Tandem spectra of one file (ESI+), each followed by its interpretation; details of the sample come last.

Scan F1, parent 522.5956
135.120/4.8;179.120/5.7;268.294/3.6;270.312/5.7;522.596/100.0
Best ion formula, uncertain: C36H76N+. RT 12.3 min.

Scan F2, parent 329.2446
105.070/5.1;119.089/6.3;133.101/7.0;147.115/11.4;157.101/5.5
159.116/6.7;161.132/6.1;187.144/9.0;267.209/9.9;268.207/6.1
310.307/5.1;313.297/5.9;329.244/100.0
Best ion formula, uncertain: C20H34NaO2+. RT 9.0 min.

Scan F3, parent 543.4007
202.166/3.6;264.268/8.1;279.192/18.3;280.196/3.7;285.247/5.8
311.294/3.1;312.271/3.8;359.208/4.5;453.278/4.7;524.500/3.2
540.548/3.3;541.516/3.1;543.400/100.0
Best ion formula, uncertain: C32H56NaO5+. This ion alone may not settle the call. RT 10.5 min.

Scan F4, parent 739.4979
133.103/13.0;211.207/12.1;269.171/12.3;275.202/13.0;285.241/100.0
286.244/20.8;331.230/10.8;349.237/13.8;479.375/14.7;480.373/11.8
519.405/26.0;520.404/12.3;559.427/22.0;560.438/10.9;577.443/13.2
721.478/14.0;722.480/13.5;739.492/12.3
Precursor loses C6H10O5 to 577.443. RT 8.7 min.

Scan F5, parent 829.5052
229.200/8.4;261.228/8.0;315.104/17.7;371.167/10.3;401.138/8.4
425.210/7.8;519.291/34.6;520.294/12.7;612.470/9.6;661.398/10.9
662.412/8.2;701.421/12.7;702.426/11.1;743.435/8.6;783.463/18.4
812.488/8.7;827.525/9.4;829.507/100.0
Precursor loses C2H6O to 783.463. RT 8.6 min.

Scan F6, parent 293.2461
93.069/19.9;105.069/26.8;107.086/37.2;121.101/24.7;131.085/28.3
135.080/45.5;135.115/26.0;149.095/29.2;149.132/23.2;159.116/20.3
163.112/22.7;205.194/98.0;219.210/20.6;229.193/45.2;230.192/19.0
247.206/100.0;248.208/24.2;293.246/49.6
Best ion formula, uncertain: C19H33O2+. RT 8.9 min.
Peak formulas, by exact mass: m/z 93.069 C7H9+; m/z 105.069 C8H9+; m/z 107.086 C8H11+; m/z 121.101 C9H13+; m/z 131.085 C10H11+; m/z 135.080 C9H11O+; m/z 149.095 C10H13O+; m/z 149.132 C11H17+; m/z 159.116 C12H15+; m/z 163.112 C11H15O+; m/z 205.194 C15H25+ (loss of C4H8O2); m/z 219.210 C16H27+ (loss of C3H6O2); m/z 247.206 C17H27O+ (loss of C2H6O); m/z 293.246 C19H33O2+ precursor

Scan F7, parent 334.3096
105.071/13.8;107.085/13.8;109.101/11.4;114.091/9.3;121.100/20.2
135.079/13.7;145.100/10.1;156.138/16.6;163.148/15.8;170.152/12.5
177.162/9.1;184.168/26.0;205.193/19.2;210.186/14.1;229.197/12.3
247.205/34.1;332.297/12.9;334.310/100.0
Ion formula C22H40NO+; adduct and structure open. RT 8.2 min.

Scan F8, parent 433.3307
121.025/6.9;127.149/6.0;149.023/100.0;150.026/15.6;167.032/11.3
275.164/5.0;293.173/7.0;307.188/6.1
Ion formula C27H45O4+; adduct and structure open. A better scan would help confirm this. RT 10.1 min.
Peak formulas, by exact mass: m/z 149.023 C8H5O3+; m/z 275.164 C17H23O3+; m/z 293.173 C17H25O4+; m/z 307.188 C18H27O4+

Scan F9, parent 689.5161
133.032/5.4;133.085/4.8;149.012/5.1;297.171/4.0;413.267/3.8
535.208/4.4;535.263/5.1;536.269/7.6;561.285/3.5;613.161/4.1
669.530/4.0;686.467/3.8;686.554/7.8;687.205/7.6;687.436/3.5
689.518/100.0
Ion formula C36H74NaO10+; adduct and structure open. This ion alone may not settle the call. RT 9.5 min.

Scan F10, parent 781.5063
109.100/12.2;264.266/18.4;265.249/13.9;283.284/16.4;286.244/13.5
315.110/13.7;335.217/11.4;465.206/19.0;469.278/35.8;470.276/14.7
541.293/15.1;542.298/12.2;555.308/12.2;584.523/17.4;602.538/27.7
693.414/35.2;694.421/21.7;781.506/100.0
Fragments with one fitting formula: 109.100 C8H13+. RT 9.0 min.

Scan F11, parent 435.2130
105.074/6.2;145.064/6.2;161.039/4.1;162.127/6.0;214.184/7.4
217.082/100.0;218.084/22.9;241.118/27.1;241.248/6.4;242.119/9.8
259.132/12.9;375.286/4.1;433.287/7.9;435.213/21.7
Best ion formula, uncertain: C25H32NaO5+. RT 8.2 min.
Peak formulas, by exact mass: m/z 145.064 C10H9O+; m/z 217.082 C11H14NaO3+; m/z 241.118 C14H18NaO2+; m/z 259.132 C16H19O3+; m/z 435.213 C25H32NaO5+ precursor

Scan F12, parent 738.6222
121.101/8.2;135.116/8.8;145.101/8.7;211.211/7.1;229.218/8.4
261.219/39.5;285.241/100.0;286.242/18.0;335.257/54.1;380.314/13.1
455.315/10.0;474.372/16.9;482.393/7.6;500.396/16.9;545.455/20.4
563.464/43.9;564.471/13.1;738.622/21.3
Best ion formula, uncertain: C44H84NO7+. RT 10.2 min.
Peak formulas, by exact mass: m/z 121.101 C9H13+; m/z 135.116 C10H15+; m/z 145.101 C11H13+; m/z 261.219 C18H29O+; m/z 285.241 C17H33O3+; m/z 335.257 C21H35O3+; m/z 380.314 C23H42NO3+; m/z 563.464 C35H63O5+; m/z 738.622 C44H84NO7+ precursor

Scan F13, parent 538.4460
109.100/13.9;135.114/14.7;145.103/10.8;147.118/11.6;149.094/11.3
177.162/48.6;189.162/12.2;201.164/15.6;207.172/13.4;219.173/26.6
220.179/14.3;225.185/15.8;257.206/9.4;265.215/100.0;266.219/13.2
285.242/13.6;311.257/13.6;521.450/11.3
Best ion formula, uncertain: C32H60NO5+. RT 10.5 min.
Chance of each structure for C32H56O5 [M+NH4]+: CC(=O)OC1CCC2(C)C(CCC3(C)C2CC(O)C2C(C(C)(O)CCCC(C)(C)O)CCC23C)C1(C)C (14%); CC(=O)OC1CCC2(C)C3CCC4(C)C(C(C)(O)CCC(O)C(C)(C)O)CCC4(C)C3CCC2C1(C)C (4%); not listed (82%)
Peak formulas, by exact mass: m/z 109.100 C8H13+; m/z 177.162 C13H21+; m/z 201.164 C15H21+; m/z 219.173 C15H23O+; m/z 225.185 C14H25O2+; m/z 265.215 C17H29O2+; m/z 285.242 C17H33O3+; m/z 311.257 C19H35O3+

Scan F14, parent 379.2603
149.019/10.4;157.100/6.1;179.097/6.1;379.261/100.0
Ion formula C24H36NaO2+; adduct and structure open. This ion alone may not settle the call. RT 9.2 min.

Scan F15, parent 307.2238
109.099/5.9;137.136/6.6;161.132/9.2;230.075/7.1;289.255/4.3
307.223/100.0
Best ion formula, uncertain: C17H32NaO3+. RT 8.1 min.

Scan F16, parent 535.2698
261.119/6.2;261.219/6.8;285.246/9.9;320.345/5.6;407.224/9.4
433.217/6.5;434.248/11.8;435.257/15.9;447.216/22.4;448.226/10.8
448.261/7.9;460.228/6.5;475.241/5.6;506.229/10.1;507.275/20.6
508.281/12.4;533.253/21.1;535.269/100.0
Best ion formula, uncertain: C33H35N4O3+. RT 8.7 min.
Peak formulas, by exact mass: m/z 407.224 C29H29NO+•; m/z 433.217 C31H29O2+; m/z 434.248 C31H32NO+; m/z 447.216 C29H27N4O+ (loss of C4H8O2); m/z 448.226 C31H30NO2+ (loss of C2H5N3O); m/z 448.261 C32H34NO+ (loss of CHN3O2); m/z 460.228 C32H30NO2+ (loss of CH5N3O); m/z 506.229 C31H30N4O3+•; m/z 507.275 C32H35N4O2+ (loss of CO); m/z 535.269 C33H35N4O3+ precursor

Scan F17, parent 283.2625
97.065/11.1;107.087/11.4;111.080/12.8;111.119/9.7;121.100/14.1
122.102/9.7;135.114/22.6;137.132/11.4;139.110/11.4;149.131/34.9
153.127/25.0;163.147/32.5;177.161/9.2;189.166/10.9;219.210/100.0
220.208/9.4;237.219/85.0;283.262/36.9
Fragments with one fitting formula: 153.127 C10H17O+, 137.132 C10H17+, 111.080 C7H11O+, 97.065 C6H9O+. RT 9.3 min.

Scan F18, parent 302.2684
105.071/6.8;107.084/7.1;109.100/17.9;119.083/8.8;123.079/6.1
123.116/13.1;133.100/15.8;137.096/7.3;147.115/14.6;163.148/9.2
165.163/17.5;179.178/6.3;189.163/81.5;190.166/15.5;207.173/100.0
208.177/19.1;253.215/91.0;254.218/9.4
Best ion formula, uncertain: C17H36NO3+. RT 7.6 min.
Peak formulas, by exact mass: m/z 109.100 C8H13+; m/z 123.116 C9H15+; m/z 133.100 C10H13+; m/z 137.096 C9H13O+; m/z 163.148 C12H19+; m/z 165.163 C12H21+; m/z 189.163 C14H21+; m/z 207.173 C14H23O+ (loss of C3H13NO2); m/z 253.215 C16H29O2+ (loss of CH7NO)

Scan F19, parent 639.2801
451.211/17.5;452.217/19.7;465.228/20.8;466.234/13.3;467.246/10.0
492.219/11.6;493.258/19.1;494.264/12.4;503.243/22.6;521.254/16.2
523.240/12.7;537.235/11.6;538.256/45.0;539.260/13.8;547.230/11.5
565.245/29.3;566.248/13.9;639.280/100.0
Formula candidates: C36H39N4O7+ (93% of fragment height). RT 8.0 min.

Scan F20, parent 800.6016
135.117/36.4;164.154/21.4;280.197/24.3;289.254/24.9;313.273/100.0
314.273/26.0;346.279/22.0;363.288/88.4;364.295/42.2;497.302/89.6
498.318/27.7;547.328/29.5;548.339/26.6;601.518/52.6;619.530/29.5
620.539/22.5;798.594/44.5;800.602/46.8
Best ion formula, uncertain: C48H82NO8+. RT 11.2 min.
Peak formulas, by exact mass: m/z 135.117 C10H15+; m/z 313.273 C19H37O3+; m/z 363.288 C23H39O3+; m/z 364.295 C23H40O3+•; m/z 498.318 C30H44NO5+; m/z 547.328 C31H47O8+; m/z 601.518 C39H69O4+; m/z 620.539 C42H70NO2+

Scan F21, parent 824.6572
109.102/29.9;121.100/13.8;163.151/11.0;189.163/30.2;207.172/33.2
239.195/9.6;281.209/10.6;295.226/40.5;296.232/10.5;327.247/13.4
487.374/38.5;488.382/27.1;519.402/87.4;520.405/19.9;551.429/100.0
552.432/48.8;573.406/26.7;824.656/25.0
Fragments with one fitting formula: 121.100 C9H13+, 109.102 C8H13+. RT 12.2 min.

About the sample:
Organism or sample type: Alcyonacea (coral)
Acquired on: maXis 4G
Preparation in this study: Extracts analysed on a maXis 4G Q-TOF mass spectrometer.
Material: coral extract
Method: maXis 4G, LC-MS/MS
Study: SIO coral
Keywords: coral
